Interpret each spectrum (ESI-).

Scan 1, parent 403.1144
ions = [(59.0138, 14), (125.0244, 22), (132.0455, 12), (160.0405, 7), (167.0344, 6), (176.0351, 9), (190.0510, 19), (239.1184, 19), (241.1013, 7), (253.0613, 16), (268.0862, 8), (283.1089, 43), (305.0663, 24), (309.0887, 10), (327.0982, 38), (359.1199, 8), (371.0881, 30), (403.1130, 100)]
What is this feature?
C19H19N2O8-; most likely C19H20N2O8 as [M-H]-. No structure assigned. Estimated probability 0.89. CE 27.5.
Peak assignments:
  403.1130 C19H19N2O8- precursor
  371.0881 C18H15N2O7- (CH4O lost)
  327.0982 C17H15N2O5- (C2H4O3 lost)
  309.0887 C17H13N2O4- (C2H6O4 lost)
  305.0663 C15H13O7- (C4H6N2O lost)
  283.1089 C16H15N2O3- (C3H4O5 lost)
  268.0862 C15H12N2O3-•
  253.0613 C14H9N2O3- (C5H10O5 lost)
  239.1184 C15H15N2O- (C4H4O7 lost)
  190.0510 C10H8NO3-
  176.0351 C9H6NO3-
  167.0344 C8H7O4-
  160.0405 C9H6NO2-
  132.0455 C8H6NO-
  125.0244 C6H5O3-
  59.0138 C2H3O2-

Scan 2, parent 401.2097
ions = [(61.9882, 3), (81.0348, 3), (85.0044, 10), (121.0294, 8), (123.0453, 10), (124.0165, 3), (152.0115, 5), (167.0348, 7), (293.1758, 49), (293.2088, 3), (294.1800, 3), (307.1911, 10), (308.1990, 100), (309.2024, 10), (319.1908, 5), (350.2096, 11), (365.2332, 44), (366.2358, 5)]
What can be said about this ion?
C21H34ClO5-; most likely C21H34O5 as [M+Cl]-. No structure assigned. Estimated probability 0.73. CE 27.5.
Ranked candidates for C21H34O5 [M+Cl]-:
  Cortolone, CC12CCC(O)CC1CCC1C2C(=O)CC2(C)C1CCC2(O)C(O)CO, p=0.32
  none of these, p=0.68
Peak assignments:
  365.2332 C21H33O5- (HCl lost)
  319.1908 C19H27O4- (C2H7ClO lost)
  308.1990 C18H28O4-•
  307.1911 C18H27O4- (C3H7ClO lost)
  293.1758 C17H25O4- (C4H9ClO lost)
  167.0348 C8H7O4-
  123.0453 C7H7O2-
  121.0294 C7H5O2-

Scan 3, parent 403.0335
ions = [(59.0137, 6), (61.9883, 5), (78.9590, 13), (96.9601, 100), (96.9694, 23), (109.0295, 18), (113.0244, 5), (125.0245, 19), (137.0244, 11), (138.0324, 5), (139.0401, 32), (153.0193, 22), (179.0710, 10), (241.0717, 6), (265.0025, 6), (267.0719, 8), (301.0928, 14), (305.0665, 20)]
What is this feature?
By mass alone: 139.0401 C7H7O3-, 125.0245 C6H5O3-, 113.0244 C5H5O3-, 109.0295 C6H5O2-, 59.0137 C2H3O2-. CE 27.5.

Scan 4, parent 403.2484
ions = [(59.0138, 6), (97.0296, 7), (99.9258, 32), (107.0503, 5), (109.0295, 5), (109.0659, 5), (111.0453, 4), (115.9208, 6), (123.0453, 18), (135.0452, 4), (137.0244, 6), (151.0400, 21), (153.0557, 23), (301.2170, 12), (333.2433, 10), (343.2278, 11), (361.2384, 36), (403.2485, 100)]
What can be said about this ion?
Best ion formula, uncertain: C24H35O5-. Estimated probability 0.84. CE 27.5.
Peak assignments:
  403.2485 C24H35O5- precursor
  361.2384 C22H33O4- (C2H2O lost)
  343.2278 C22H31O3- (C2H4O2 lost)
  333.2433 C21H33O3- (C3H2O2 lost)
  301.2170 C20H29O2- (C4H6O3 lost)
  153.0557 C8H9O3-
  151.0400 C8H7O3-
  137.0244 C7H5O3-
  135.0452 C8H7O2-
  123.0453 C7H7O2-
  111.0453 C6H7O2-
  109.0659 C7H9O-
  109.0295 C6H5O2-
  107.0503 C7H7O-
  97.0296 C5H5O2-
  59.0138 C2H3O2-

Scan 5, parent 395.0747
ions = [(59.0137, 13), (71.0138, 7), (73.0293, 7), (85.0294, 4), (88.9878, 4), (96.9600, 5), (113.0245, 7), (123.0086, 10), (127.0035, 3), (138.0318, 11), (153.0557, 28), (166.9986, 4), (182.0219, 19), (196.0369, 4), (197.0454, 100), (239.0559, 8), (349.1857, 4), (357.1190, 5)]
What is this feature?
[M+Cl]- of C15H20O10; probably Glucosyringic acid, COc1cc(C(=O)O)cc(OC)c1OC1OC(CO)C(O)C(O)C1O or a near isomer. Estimated probability 0.80. CE 27.5.
Ranked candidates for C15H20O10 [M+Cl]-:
  Glucosyringic acid, COc1cc(C(=O)O)cc(OC)c1OC1OC(CO)C(O)C(O)C1O, p=0.21
  none of these, p=0.79
Peak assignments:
  239.0559 C11H11O6- (C4H9ClO4 lost)
  197.0454 C9H9O5- (C6H11ClO5 lost)
  182.0219 C8H6O5-•
  153.0557 C8H9O3-
  138.0318 C7H6O3-•
  113.0245 C5H5O3-
  85.0294 C4H5O2-
  73.0293 C3H5O2-
  71.0138 C3H3O2-
  59.0137 C2H3O2-

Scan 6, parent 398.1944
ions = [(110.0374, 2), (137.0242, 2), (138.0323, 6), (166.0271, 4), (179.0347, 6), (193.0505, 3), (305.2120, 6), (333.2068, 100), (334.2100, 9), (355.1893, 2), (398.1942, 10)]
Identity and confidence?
Formula candidates: C16H33NO8P- (score 0.17, explains 88%). CE 27.5.

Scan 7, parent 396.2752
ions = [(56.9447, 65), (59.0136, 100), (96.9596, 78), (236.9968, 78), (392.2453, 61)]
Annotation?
Best ion formula, uncertain: C22H38NO5-. Some main peaks are unassigned, so the spectrum may be mixed. CE 27.5.

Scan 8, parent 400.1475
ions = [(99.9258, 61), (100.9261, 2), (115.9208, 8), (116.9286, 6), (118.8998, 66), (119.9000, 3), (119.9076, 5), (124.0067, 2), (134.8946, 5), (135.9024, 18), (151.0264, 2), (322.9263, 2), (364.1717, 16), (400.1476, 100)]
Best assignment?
Probably not a sample metabolite as such: chromium adduct ion, CrC18H33O4Cl-. Estimated probability 0.57. CE 27.5.

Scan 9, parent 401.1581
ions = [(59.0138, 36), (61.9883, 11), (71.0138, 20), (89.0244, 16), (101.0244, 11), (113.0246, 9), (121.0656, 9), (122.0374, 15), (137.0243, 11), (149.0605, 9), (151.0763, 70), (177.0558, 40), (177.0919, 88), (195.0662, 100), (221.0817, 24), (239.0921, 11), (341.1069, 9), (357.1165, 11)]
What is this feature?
Formula candidates: C15H30O10P- (score 0.69, explains 89%). Under C15H30O10P-: assigned ions: 239.0921 C12H15O5-, 221.0817 C12H13O4-, 195.0662 C10H11O4-, 177.0919 C11H13O2-, 177.0558 C10H9O3-, 151.0763 C9H11O2-, 149.0605 C9H9O2-, 137.0243 C7H5O3-, 121.0656 C8H9O-, 113.0246 C5H5O3-, 101.0244 C4H5O3-, 89.0244 C3H5O3-, 71.0138 C3H3O2-, 59.0138 C2H3O2-. CE 27.5.

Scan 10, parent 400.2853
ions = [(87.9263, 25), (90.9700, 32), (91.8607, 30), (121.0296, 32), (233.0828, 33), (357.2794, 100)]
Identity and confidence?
Best ion formula, uncertain: C25H38NO3-. Estimated probability 0.73. CE 27.5.
Peak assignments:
  357.2794 C24H37O2- (HNCO lost)
  121.0296 C7H5O2-

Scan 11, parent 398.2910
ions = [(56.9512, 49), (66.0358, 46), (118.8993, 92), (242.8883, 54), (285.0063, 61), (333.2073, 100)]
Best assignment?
Best ion formula, uncertain: C22H40NO5-. Some main peaks are unassigned, so the spectrum may be mixed. CE 27.5.

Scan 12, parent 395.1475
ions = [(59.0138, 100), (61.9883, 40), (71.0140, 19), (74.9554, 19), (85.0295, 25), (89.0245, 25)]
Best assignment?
By mass alone: 89.0245 C3H5O3-, 85.0295 C4H5O2-, 71.0140 C3H3O2-, 59.0138 C2H3O2-. Commonly read as 89.0245 (lactate), though other structures fit. Formula candidates: C19H27N2O3S2- (score 0.09, explains 88%). CE 27.5.

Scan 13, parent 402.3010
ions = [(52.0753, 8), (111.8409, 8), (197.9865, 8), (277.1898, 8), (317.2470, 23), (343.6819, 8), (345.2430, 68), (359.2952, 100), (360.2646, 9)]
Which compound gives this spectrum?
Precursor loses HNCO to 359.2952. Formula candidates: C25H40NO3- (score 0.87, explains 45%). If right, neutral C25H41NO3, [M-H]-. Under C25H40NO3-: assigned ions: 359.2952 C24H39O2-, 345.2430 C22H33O3-. CE 27.5.

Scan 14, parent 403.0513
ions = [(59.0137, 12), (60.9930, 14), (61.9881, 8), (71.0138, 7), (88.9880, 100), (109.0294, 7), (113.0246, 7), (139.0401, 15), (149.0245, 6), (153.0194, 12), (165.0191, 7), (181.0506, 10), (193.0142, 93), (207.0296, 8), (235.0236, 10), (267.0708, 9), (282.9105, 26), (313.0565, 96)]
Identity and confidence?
By mass alone: 139.0401 C7H7O3-, 113.0246 C5H5O3-, 109.0294 C6H5O2-, 71.0138 C3H3O2-, 59.0137 C2H3O2-. CE 27.5.

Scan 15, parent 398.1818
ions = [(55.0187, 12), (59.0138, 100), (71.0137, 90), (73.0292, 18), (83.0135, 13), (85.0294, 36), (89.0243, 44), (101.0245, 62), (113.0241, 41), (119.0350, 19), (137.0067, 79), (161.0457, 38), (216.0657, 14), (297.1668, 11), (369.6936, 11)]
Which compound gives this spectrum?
Best ion formula, uncertain: C19H28NO8-. Estimated probability 0.86. CE 27.5.
Peak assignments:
  161.0457 C6H9O5-
  119.0350 C4H7O4-
  113.0241 C5H5O3-
  101.0245 C4H5O3-
  89.0243 C3H5O3-
  85.0294 C4H5O2-
  83.0135 C4H3O2-
  73.0292 C3H5O2-
  71.0137 C3H3O2-
  59.0138 C2H3O2-
  55.0187 C3H3O-

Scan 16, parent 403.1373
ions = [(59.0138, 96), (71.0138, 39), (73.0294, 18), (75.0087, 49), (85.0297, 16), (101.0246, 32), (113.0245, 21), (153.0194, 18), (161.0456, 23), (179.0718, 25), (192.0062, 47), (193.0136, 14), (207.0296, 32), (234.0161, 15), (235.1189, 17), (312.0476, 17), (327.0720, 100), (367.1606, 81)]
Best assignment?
Precursor loses HCl to 367.1606. By mass alone: 161.0456 C6H9O5-, 113.0245 C5H5O3-, 101.0246 C4H5O3-, 85.0297 C4H5O2-, 75.0087 C2H3O3-, 73.0294 C3H5O2-, 71.0138 C3H3O2-, 59.0138 C2H3O2-. Commonly read as 161.0456 (hexose fragment), 113.0245 (hexuronic acid or hexose fragment), though other structures fit. CE 27.5.

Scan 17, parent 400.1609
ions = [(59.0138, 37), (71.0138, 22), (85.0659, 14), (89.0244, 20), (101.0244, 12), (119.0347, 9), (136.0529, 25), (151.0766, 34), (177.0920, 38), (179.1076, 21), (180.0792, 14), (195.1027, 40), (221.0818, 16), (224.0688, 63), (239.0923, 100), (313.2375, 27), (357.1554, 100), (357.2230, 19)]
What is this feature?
Best ion formula, uncertain: C18H26NO9-. Estimated probability 0.60. CE 27.5.
Peak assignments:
  357.1554 C17H25O8- (HNCO lost)
  239.0923 C12H15O5- (C6H11NO4 lost)
  224.0688 C11H12O5-•
  221.0818 C12H13O4- (C6H13NO5 lost)
  195.1027 C11H15O3-
  180.0792 C10H12O3-•
  179.1076 C11H15O2-
  177.0920 C11H13O2-
  151.0766 C9H11O2-
  136.0529 C8H8O2-•
  119.0347 C4H7O4-
  101.0244 C4H5O3-
  89.0244 C3H5O3-
  85.0659 C5H9O-
  71.0138 C3H3O2-
  59.0138 C2H3O2-

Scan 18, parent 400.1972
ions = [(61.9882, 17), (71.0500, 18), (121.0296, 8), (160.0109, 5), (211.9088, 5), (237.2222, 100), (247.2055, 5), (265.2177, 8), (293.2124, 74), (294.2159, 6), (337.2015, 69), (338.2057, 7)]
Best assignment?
Formula candidates: C19H30NO8- (score 0.85, explains 77%). Under C19H30NO8-: peaks explained: 293.2124 C18H29O3-, 265.2177 C17H29O2-, 237.2222 C16H29O-, 160.0109 CH6NO8-, 121.0296 C7H5O2-, 71.0500 C4H7O-. CE 27.5.

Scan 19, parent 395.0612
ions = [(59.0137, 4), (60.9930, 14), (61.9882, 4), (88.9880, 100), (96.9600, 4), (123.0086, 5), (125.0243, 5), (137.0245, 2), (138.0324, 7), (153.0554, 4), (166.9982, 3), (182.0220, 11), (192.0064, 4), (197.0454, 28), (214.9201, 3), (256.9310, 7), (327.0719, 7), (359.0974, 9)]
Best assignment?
Formula candidates: C17H15O11- (score 0.59, explains 77%); C11H16N4O10P- (score 0.36, explains 80%). If right, neutral C17H16O11, [M-H]-. Under C17H15O11-: peaks explained: 197.0454 C9H9O5-, 153.0554 C8H9O3-, 125.0243 C6H5O3-, 88.9880 C2HO4-, 60.9930 CHO3-, 59.0137 C2H3O2-. CE 27.5.

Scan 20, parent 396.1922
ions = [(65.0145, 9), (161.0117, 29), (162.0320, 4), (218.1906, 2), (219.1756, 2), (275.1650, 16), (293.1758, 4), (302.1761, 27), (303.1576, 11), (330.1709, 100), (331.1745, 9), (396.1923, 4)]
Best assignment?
Formula candidates: C22H26N3O4- (score 0.20, explains 79%). CE 27.5.

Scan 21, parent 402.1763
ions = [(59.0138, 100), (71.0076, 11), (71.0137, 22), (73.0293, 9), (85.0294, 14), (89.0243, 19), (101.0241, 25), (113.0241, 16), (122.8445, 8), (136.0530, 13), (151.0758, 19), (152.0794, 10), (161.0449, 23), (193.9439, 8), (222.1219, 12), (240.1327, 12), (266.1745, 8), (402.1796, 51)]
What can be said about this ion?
By mass alone: 113.0241 C5H5O3-, 101.0241 C4H5O3-, 89.0243 C3H5O3-, 85.0294 C4H5O2-, 73.0293 C3H5O2-, 71.0137 C3H3O2-, 59.0138 C2H3O2-. Commonly read as 113.0241 (hexuronic acid or hexose fragment), 89.0243 (lactate), though other structures fit. CE 27.5.

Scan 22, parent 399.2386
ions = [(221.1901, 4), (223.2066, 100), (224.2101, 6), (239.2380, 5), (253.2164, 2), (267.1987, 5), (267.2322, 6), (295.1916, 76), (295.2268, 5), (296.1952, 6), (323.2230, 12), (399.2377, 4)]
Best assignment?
Best ion formula, uncertain: C21H35O7-. Estimated probability 0.88. CE 27.5.
Peak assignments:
  399.2377 C21H35O7- precursor
  323.2230 C19H31O4- (C2H4O3 lost)
  295.1916 C17H27O4- (C4H8O3 lost)
  267.2322 C17H31O2- (C4H4O5 lost)
  239.2380 C16H31O- (C5H4O6 lost)
  223.2066 C15H27O- (C6H8O6 lost)

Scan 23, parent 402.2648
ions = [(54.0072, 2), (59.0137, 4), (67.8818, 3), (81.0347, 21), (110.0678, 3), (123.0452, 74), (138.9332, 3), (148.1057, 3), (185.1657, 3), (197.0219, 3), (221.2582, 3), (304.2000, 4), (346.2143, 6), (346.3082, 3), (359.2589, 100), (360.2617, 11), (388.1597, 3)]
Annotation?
Best ion formula, uncertain: C24H36NO4-. Estimated probability 0.80. CE 27.5.
Peak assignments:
  359.2589 C23H35O3- (HNCO lost)
  123.0452 C7H7O2-
  81.0347 C5H5O-

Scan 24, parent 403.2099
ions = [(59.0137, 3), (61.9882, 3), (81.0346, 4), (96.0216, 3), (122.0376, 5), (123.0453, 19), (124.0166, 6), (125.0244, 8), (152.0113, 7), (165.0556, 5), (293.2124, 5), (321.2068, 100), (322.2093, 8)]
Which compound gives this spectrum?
By mass alone: 125.0244 C6H5O3-, 123.0453 C7H7O2-. CE 27.5.

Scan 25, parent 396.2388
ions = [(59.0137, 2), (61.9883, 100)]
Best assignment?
Best ion formula, uncertain: C21H34NO6-. Estimated probability 0.83. CE 27.5.

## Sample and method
Source given for the study: Ardisia japonica
Mass spectrometer: Q Exactive
Title: Reference metabolome of Ardisia japonica, several tissues, redundant spectra removed
